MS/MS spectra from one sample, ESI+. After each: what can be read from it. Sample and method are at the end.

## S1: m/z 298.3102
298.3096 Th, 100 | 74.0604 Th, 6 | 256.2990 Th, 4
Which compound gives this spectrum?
Precursor loses C2H2O to 256.2990. Ion C19H40NO+, likely [M+H]+ of C19H39NO; structure open. Elutes at 8.9 min.

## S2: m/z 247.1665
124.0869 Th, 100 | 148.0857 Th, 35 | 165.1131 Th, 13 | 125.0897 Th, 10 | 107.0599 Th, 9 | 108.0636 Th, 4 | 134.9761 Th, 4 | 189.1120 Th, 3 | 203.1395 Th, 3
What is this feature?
Best ion formula, uncertain: C12H19N6+. Elutes at 8.8 min.

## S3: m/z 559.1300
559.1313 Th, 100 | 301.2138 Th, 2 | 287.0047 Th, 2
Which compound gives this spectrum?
Reads as siloxane background ion. A better scan would help confirm this. Elutes at 8.4 min.

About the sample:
Organism or sample type: Mus musculus
Acquired on: maXis
Study design: Tyrosine hydroxylase (TH)-expressing gut-associated neurons in mice were chemogenetically activated with an excitatory DREADD and C21, compared with control virus mice. Fecal samples were collected before and during treatment, and cecal contents at the end, for untargeted metabolomics.
Treatment: control virus (no DREADD) with C21
Genotype: TH-Cre
Material: cecal contents
Time: day 10 final
